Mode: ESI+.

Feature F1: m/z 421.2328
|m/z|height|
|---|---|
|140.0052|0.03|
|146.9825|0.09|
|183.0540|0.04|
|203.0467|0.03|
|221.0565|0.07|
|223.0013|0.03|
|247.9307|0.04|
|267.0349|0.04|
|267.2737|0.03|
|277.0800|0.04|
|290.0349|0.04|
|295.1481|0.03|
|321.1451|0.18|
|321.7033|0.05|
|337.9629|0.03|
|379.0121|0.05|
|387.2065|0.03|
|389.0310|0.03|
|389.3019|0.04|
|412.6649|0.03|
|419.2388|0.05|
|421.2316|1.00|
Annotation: Tentatively Tri(butoxyethyl)phosphate, CCCCOCCOP(=O)(OCCOCCCC)OCCOCCCC (C18H39O7P, [M+Na]+). Retention 6.0 min.

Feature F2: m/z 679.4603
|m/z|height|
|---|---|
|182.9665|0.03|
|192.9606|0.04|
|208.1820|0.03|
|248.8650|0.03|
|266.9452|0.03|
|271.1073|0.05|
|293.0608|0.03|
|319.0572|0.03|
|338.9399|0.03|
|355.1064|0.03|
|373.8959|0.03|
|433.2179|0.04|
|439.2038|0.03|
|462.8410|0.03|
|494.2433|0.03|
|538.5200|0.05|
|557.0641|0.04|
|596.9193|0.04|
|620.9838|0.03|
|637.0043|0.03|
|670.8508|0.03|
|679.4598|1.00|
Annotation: Ion formula probably C33H68NaO12+. Another ion of the same compound would help confirm this. Retention 5.2 min.

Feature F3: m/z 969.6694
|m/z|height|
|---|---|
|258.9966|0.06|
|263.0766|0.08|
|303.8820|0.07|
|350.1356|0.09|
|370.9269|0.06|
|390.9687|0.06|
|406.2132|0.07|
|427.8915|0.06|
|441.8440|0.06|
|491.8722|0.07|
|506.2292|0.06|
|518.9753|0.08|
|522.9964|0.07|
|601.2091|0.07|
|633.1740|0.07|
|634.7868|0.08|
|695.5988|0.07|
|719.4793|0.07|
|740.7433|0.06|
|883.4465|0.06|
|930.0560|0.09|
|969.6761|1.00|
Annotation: Ion formula C48H98NaO17+; adduct and structure open. Another ion of the same compound would help confirm this. Retention 6.4 min.

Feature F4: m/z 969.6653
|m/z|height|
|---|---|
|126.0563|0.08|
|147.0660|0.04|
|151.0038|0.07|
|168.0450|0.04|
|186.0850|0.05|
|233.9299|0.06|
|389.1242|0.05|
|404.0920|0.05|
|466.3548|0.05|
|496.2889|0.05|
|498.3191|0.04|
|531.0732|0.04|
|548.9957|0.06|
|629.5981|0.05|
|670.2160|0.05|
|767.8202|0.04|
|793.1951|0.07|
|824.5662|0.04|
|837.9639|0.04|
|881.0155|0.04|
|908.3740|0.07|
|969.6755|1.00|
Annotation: Ion formula probably C48H98NaO17+. Another ion of the same compound would help confirm this. Retention 6.5 min.

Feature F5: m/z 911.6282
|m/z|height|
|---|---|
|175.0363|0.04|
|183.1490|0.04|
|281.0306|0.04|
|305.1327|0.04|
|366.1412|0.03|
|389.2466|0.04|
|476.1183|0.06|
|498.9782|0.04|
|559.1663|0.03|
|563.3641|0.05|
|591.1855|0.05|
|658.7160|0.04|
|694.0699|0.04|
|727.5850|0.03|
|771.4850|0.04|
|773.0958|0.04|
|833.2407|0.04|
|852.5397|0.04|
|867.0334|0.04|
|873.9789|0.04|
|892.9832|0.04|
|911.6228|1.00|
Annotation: Ion formula C45H92NaO16+; adduct and structure open. Another ion of the same compound would help confirm this. Retention 6.2 min.

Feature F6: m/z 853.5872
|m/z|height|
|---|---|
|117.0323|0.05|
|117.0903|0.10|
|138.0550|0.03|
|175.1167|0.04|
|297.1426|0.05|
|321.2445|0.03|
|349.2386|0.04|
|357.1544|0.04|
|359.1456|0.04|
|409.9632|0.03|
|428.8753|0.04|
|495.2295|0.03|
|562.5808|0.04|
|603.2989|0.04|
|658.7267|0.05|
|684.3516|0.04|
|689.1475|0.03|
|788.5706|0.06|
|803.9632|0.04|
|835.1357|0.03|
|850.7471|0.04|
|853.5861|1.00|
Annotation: Ion formula C42H86NaO15+; adduct and structure open. Another ion of the same compound would help confirm this. Retention 5.9 min.

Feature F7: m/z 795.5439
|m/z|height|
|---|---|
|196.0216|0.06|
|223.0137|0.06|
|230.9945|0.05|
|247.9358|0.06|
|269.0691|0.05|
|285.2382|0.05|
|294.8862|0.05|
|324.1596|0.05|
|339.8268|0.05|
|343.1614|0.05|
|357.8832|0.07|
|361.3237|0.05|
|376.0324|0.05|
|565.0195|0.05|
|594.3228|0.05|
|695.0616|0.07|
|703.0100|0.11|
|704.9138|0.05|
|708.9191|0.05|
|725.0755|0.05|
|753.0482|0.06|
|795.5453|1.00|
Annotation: Ion formula probably C39H80NaO14+. Another ion of the same compound would help confirm this. Retention 5.7 min.

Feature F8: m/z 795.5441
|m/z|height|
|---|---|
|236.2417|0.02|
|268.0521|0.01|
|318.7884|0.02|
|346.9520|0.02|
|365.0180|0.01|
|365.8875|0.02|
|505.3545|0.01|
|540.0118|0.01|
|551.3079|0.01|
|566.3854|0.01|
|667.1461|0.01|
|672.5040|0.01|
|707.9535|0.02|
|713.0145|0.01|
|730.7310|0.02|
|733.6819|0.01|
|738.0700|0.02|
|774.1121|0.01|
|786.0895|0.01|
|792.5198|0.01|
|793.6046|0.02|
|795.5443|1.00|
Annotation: Ion formula C39H80NaO14+; adduct and structure open. Another ion of the same compound would help confirm this. Retention 5.7 min.

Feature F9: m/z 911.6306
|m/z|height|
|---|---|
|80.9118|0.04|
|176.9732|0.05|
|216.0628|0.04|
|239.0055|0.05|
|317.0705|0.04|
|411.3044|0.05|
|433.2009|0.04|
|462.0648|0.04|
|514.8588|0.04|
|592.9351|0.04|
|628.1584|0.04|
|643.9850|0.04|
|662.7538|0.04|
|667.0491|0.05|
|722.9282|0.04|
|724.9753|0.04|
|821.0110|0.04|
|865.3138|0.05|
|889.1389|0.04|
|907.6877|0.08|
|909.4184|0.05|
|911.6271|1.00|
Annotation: Ion formula probably C45H92NaO16+. Another ion of the same compound would help confirm this. Retention 6.2 min.

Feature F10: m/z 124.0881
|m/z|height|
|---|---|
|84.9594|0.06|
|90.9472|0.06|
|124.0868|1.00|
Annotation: Ion formula probably C6H10N3+. This scan alone may not settle the call. Retention 6.3 min.

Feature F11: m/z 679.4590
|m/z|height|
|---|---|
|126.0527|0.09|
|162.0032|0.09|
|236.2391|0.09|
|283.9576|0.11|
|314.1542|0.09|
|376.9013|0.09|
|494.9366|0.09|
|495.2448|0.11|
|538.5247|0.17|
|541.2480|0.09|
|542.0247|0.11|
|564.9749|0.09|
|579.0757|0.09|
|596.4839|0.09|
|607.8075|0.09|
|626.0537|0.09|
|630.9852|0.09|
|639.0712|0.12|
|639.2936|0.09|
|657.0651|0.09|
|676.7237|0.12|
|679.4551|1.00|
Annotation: Ion formula probably C33H68NaO12+. Another ion of the same compound would help confirm this. Retention 5.1 min.

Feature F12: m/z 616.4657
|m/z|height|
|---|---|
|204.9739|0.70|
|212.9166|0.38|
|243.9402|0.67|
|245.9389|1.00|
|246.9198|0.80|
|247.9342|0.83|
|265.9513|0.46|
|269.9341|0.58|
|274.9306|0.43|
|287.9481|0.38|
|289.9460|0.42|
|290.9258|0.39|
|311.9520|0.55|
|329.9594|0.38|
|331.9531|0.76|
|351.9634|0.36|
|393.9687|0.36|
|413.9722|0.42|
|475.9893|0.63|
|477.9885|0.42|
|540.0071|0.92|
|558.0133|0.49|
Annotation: Ion formula probably C30H66NO11+. This scan alone may not settle the call. Some main peaks are unassigned, so the spectrum may be mixed. Retention 4.9 min.

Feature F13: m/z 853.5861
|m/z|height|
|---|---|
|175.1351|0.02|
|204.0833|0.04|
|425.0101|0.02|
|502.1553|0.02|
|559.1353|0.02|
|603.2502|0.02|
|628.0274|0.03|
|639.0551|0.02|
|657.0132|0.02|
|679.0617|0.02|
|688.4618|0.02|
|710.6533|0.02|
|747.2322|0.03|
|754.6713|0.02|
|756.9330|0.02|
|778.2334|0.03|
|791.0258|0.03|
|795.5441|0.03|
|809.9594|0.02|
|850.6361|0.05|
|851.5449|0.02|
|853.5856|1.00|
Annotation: Ion formula C42H86NaO15+; adduct and structure open. Another ion of the same compound would help confirm this. Retention 5.9 min.

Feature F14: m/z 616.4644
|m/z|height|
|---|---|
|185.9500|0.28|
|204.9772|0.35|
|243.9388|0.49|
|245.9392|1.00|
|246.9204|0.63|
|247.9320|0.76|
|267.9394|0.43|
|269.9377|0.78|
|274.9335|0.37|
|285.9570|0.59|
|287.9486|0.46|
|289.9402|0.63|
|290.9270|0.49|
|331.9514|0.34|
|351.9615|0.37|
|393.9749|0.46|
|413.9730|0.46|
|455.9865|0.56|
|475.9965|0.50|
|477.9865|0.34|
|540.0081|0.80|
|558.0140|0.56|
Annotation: Ion formula probably C30H66NO11+. This scan alone may not settle the call. Some main peaks are unassigned, so the spectrum may be mixed. Retention 4.9 min.

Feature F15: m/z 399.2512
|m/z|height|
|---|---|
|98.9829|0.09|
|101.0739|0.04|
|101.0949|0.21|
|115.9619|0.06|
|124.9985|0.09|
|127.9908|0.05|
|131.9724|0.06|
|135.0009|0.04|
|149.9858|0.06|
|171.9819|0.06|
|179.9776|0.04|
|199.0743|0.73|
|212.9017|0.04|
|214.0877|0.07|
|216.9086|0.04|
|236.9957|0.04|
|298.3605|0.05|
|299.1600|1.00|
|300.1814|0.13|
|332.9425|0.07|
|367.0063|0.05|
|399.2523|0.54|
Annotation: [M+H]+ of C18H39O7P; probably Tri(butoxyethyl)phosphate, CCCCOCCOP(=O)(OCCOCCCC)OCCOCCCC or a near isomer. Class: Organic phosphoric acids and derivatives. Retention 6.0 min.
Assigned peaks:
- 101.0949: C6H13O+
- 299.1600: C12H28O6P+
- 399.2523: C18H40O7P+ (precursor)
Chance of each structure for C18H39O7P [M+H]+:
- Tri(butoxyethyl)phosphate, CCCCOCCOP(=O)(OCCOCCCC)OCCOCCCC, p=0.47
- tris[1-(2-methylpropoxy)ethyl] phosphate, CC(C)COC(C)OP(=O)(OC(C)OCC(C)C)OC(C)OCC(C)C, p=0.11
- something else, p=0.42

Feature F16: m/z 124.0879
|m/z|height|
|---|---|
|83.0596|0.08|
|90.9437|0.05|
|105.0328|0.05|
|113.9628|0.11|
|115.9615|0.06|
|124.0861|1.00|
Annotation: Ion formula probably C6H10N3+. This scan alone may not settle the call. Retention 6.0 min.

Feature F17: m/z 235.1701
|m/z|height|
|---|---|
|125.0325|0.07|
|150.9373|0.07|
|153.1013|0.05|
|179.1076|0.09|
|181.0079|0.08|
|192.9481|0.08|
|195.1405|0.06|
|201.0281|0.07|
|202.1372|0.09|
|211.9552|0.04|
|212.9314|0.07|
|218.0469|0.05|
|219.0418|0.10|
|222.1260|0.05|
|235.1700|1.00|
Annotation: Ion formula probably C15H23O2+. This scan alone may not settle the call. Retention 5.8 min.

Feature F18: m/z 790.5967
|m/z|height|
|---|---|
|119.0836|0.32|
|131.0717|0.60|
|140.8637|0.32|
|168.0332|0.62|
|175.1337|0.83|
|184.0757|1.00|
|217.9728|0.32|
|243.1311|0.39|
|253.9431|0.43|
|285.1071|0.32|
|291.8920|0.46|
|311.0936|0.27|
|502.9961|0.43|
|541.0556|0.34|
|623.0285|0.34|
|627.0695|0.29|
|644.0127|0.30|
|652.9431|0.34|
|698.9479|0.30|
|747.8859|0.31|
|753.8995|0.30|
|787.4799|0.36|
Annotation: Ion formula probably C43H85NO9P+. Another ion of the same compound would help confirm this. Some main peaks are unassigned, so the spectrum may be mixed. Retention 5.7 min.

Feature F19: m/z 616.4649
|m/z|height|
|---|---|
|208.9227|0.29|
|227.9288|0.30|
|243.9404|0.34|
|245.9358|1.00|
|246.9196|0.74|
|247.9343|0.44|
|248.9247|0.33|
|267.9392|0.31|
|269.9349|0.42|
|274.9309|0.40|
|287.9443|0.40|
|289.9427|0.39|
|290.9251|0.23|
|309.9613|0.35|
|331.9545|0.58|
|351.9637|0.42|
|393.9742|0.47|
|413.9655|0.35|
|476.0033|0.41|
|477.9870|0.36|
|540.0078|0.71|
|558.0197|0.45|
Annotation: Ion formula C30H66NO11+; adduct and structure open. This scan alone may not settle the call. Some main peaks are unassigned, so the spectrum may be mixed. Retention 4.9 min.

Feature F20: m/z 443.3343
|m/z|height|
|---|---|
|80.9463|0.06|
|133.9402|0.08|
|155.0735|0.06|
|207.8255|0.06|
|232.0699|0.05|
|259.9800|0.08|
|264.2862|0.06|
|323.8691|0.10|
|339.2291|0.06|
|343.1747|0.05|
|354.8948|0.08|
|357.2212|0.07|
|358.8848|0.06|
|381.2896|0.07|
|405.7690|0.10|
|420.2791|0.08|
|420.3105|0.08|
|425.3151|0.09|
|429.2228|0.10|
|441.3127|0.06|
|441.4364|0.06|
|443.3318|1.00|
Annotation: Ion formula probably C23H48NaO6+. Another ion of the same compound would help confirm this. Retention 6.5 min.

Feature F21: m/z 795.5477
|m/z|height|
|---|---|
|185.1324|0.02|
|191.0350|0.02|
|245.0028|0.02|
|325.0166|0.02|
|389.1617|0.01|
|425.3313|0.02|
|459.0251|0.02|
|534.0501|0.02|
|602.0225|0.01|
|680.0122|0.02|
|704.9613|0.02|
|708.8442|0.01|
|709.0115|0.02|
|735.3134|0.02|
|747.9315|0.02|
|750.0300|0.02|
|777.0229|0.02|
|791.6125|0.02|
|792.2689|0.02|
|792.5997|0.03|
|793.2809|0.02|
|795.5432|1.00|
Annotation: Ion formula probably C39H80NaO14+. Another ion of the same compound would help confirm this. Retention 5.7 min.

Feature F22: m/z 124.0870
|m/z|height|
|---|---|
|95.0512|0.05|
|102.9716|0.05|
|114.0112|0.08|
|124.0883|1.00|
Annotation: Ion formula probably C6H10N3+. Retention 6.2 min.

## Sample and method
MS platform: impact
Method: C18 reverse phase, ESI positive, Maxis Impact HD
Run type: blank
Dataset: Malawi Legume Study
Repository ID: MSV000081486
